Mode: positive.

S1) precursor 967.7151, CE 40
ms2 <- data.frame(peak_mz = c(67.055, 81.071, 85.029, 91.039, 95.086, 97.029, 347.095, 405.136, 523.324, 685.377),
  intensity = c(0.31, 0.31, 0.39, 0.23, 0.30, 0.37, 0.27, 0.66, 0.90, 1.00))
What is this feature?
Fragments with one fitting formula: 97.029 C5H5O2+, 85.029 C4H5O2+, 67.055 C5H7+. Formula: undetermined. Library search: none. The spectrum may be mixed. Retention time: 672 s.

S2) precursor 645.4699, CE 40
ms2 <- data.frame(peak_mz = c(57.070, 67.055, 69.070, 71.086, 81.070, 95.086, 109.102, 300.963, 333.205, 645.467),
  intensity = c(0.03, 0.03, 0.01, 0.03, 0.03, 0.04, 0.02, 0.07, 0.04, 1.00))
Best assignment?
Fragments with one fitting formula: 95.086 C7H11+, 81.070 C6H9+, 67.055 C5H7+. Formula: undetermined. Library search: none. Retention time: 672 s.

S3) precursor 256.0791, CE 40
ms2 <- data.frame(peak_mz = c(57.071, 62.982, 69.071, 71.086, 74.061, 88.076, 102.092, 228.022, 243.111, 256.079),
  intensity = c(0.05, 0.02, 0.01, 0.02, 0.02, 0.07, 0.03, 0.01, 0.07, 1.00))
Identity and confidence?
Fragments with one fitting formula: 102.092 C5H12NO+, 88.076 C4H10NO+, 57.071 C4H9+. Formula: undetermined. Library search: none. Retention time: 672 s.

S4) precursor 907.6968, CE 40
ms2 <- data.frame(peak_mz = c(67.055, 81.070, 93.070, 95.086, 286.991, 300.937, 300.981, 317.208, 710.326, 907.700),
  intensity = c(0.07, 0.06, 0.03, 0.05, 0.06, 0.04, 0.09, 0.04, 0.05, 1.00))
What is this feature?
Fragments with one fitting formula: 95.086 C7H11+, 81.070 C6H9+, 67.055 C5H7+. Formula: undetermined. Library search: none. Retention time: 672 s.

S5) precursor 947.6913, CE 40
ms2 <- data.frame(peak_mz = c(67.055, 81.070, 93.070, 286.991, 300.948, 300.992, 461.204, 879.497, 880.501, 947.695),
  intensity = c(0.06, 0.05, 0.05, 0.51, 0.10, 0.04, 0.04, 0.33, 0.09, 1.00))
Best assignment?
Fragments with one fitting formula: 93.070 C7H9+, 81.070 C6H9+, 67.055 C5H7+. Formula: undetermined. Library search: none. Retention time: 672 s.

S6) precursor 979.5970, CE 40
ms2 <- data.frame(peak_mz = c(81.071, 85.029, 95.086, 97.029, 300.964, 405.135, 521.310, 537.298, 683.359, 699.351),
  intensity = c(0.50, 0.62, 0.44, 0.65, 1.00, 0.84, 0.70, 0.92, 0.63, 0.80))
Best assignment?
Fragments with one fitting formula: 97.029 C5H5O2+, 85.029 C4H5O2+, 81.071 C6H9+. Formula: undetermined. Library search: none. Retention time: 672 s.

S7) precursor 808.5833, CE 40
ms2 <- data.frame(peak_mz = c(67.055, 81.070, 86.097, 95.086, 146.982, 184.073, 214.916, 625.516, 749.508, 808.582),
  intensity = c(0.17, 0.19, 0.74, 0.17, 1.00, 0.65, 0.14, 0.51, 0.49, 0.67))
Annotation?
Tentative composition C44H84NNaO8P+. (p = 0.77). Retention time: 673 s.

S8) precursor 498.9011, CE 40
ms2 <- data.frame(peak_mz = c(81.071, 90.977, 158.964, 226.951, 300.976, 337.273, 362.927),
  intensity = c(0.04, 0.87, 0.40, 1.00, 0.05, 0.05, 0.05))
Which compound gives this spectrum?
Reads as salt cluster ion (C7H3O10F6Na6+). (p = 0.96). Retention time: 673 s.

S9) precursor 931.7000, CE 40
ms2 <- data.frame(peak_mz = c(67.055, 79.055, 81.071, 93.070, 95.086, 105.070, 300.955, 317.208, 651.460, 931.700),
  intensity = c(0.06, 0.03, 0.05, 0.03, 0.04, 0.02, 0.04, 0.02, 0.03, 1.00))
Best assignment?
Tentative composition C57H96NaO8+. Retention time: 673 s.

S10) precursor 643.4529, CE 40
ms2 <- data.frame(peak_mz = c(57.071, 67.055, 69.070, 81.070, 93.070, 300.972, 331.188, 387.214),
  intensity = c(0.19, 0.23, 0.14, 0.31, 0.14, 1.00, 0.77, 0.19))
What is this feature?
Fragments with one fitting formula: 81.070 C6H9+, 67.055 C5H7+, 57.071 C4H9+. Formula: undetermined. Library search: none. The spectrum may be mixed. Retention time: 673 s.

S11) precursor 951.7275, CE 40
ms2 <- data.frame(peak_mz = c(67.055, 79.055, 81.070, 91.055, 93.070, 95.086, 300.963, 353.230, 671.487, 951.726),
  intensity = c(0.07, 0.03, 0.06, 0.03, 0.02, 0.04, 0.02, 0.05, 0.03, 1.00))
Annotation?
Tentative composition C57H100NaO9+. Retention time: 673 s.

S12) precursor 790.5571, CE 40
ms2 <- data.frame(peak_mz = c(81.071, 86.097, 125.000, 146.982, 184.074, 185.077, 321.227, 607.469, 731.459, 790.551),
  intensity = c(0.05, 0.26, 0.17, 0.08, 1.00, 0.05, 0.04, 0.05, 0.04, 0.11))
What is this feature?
Ion C42H81NO10P+, likely [M+H]+ of C42H80NO10P; structure open. (p = 0.89). Retention time: 673 s.

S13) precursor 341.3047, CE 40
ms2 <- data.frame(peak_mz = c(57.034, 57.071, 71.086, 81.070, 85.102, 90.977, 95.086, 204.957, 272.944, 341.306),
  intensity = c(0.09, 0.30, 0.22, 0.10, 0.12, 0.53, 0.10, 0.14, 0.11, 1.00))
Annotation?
Ion formula C21H41O3+; adduct and structure open. May be an in-source fragment. (p = 0.97). Retention time: 673 s.

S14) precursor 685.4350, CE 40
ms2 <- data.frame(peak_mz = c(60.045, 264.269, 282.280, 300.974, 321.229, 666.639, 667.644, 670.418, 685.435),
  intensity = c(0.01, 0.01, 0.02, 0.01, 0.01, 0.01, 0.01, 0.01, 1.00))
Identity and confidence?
Ion formula C42H63NaO4P+; adduct and structure open. This ion alone may not settle the call. Retention time: 674 s.

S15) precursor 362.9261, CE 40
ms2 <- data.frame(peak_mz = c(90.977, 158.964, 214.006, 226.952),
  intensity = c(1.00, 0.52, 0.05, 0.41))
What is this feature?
Reads as inorganic or metal-containing ion. (p = 0.80). Retention time: 674 s.

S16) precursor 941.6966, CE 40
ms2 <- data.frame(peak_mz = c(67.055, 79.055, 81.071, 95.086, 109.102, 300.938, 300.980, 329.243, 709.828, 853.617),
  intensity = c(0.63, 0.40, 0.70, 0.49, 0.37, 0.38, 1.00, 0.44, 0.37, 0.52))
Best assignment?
Fragments with one fitting formula: 95.086 C7H11+, 81.071 C6H9+, 67.055 C5H7+. Formula: undetermined. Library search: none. Retention time: 674 s.

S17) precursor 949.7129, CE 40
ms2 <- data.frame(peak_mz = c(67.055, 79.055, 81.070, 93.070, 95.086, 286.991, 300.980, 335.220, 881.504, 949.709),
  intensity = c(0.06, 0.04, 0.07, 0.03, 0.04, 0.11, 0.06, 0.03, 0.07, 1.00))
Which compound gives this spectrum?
Fragments with one fitting formula: 95.086 C7H11+, 81.070 C6H9+, 67.055 C5H7+. Formula: undetermined. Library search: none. Retention time: 674 s.

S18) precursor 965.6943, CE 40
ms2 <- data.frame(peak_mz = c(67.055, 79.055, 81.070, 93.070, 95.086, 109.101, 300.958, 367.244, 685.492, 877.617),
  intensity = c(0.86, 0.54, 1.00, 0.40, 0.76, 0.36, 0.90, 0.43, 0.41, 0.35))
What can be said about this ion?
Fragments with one fitting formula: 95.086 C7H11+, 81.070 C6H9+, 67.055 C5H7+. Formula: undetermined. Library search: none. Retention time: 674 s.

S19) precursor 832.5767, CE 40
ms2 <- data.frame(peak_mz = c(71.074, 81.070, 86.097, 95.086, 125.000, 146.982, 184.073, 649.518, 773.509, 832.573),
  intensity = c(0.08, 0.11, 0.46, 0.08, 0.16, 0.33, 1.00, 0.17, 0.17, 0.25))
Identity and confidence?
Tentative composition C46H84NNaO8P+. Class: Glycerophospholipids. (p = 0.57). Retention time: 674 s.

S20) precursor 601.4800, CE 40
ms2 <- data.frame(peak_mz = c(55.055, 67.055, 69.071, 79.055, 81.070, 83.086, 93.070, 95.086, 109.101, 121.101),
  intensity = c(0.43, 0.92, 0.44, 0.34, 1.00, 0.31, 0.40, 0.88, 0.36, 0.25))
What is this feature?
Tentative composition C36H66NaO5+. The spectrum may be mixed. Retention time: 674 s.

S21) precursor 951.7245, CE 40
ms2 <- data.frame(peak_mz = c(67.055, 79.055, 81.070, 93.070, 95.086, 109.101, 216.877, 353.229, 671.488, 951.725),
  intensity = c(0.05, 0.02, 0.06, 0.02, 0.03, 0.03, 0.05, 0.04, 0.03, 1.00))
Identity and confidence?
Tentative composition C57H100NaO9+. Retention time: 674 s.

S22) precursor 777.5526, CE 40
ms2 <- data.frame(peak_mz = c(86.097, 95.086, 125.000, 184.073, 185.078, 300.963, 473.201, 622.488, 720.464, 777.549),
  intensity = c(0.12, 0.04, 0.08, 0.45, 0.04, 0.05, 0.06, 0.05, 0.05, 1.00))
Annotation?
Fragments with one fitting formula: 95.086 C7H11+, 86.097 C5H12N+. Formula: undetermined. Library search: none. Retention time: 675 s.

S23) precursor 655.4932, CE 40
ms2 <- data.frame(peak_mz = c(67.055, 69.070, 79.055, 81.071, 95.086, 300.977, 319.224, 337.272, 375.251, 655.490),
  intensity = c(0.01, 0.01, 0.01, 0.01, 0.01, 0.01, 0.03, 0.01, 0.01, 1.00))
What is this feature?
Ion C39H68NaO6+, likely [M+Na]+ of C39H68O6; structure open. (p = 0.83). Retention time: 675 s.

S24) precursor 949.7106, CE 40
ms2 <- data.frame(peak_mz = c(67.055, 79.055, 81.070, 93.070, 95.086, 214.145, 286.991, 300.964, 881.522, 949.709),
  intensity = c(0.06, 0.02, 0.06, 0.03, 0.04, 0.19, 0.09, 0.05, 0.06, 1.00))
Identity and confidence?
Fragments with one fitting formula: 95.086 C7H11+, 81.070 C6H9+, 67.055 C5H7+. Formula: undetermined. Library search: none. Retention time: 675 s.

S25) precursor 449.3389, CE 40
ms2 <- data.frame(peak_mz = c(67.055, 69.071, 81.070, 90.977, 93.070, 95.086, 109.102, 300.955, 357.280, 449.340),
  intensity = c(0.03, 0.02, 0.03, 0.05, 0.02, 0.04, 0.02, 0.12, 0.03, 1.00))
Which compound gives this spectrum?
Ion C29H46NaO2+, likely [M+Na]+ of C29H46O2; structure open. This ion alone may not settle the call. (p = 0.90). Retention time: 675 s.

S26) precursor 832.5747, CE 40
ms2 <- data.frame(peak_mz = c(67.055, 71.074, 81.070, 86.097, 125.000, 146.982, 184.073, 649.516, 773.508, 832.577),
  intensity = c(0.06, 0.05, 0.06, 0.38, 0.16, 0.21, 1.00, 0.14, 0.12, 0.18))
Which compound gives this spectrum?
Tentative composition C44H83NO11P+. A better scan would help confirm this. (p = 0.70). Retention time: 675 s.

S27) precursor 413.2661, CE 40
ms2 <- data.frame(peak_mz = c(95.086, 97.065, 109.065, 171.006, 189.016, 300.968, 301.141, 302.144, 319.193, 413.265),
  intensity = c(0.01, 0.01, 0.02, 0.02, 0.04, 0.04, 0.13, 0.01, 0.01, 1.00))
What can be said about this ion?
[M+Na]+ of C24H38O4; a weak lead is Dioctyl Phthalate, CCCCCCCCOC(=O)c1ccccc1C(=O)OCCCCCCCC or something close to it. Class: Benzene and substituted derivatives. (p = 0.60). Retention time: 675 s.
Possible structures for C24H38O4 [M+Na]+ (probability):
Dioctyl Phthalate, CCCCCCCCOC(=O)c1ccccc1C(=O)OCCCCCCCC: 39%
Diisooctyl phthalate, CC(C)CCCCCOC(=O)c1ccccc1C(=O)OCCCCCC(C)C: 25%
something else: 36%

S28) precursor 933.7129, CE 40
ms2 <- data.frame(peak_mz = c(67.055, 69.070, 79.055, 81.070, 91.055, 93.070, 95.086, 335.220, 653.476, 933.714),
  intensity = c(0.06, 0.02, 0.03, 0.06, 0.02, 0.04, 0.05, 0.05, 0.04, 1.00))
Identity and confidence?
Tentative composition C57H98NaO8+. Retention time: 675 s.

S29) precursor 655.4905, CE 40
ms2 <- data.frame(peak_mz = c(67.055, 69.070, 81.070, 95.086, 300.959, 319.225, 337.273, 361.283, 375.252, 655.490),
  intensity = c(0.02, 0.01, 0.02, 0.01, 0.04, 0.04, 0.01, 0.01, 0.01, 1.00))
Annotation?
Tentative composition C39H68NaO6+. (p = 0.89). Retention time: 676 s.

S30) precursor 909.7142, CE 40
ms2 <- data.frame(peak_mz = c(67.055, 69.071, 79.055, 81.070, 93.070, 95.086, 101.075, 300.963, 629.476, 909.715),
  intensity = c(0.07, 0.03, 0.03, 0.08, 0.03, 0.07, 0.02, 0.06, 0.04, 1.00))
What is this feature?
Tentative composition C55H98NaO8+. Retention time: 676 s.

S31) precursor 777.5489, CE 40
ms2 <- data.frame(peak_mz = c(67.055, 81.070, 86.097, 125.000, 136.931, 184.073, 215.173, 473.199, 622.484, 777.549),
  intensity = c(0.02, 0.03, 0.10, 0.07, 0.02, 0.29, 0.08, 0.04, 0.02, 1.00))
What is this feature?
Fragments with one fitting formula: 86.097 C5H12N+, 81.070 C6H9+, 67.055 C5H7+. Formula: undetermined. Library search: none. Retention time: 676 s.

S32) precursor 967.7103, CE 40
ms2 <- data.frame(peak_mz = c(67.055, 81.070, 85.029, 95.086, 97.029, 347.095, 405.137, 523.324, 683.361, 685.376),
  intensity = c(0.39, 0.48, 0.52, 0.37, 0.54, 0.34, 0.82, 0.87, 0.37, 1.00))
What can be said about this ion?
Fragments with one fitting formula: 97.029 C5H5O2+, 85.029 C4H5O2+, 81.070 C6H9+. Formula: undetermined. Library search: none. The spectrum may be mixed. Retention time: 676 s.

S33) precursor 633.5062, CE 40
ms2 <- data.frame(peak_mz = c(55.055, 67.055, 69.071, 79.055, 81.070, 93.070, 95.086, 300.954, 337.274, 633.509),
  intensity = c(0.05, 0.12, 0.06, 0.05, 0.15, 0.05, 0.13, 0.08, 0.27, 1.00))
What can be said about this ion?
Tentative composition C39H69O6+. This ion alone may not settle the call. (p = 0.86). Retention time: 676 s.

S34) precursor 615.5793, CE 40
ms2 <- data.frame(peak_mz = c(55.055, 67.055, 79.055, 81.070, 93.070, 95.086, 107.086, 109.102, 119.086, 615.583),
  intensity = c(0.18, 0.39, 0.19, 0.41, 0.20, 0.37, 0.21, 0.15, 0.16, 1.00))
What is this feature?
Fragments with one fitting formula: 95.086 C7H11+, 81.070 C6H9+, 67.055 C5H7+. Candidate ion formulas, none certain: C40H75N2O2+, score 0.23. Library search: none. The spectrum may be mixed. Retention time: 676 s.

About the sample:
Organism or sample type: Triticum aestivum
MS platform: Thermo Q Exactive HF-X Orbitrap
Extract: 80% methanol
Method: positive polarity, C18
Strain: Zhengmai 7698
Material: grain
Sample: sample source: wheat grains; cultivar: ZM7698
Study: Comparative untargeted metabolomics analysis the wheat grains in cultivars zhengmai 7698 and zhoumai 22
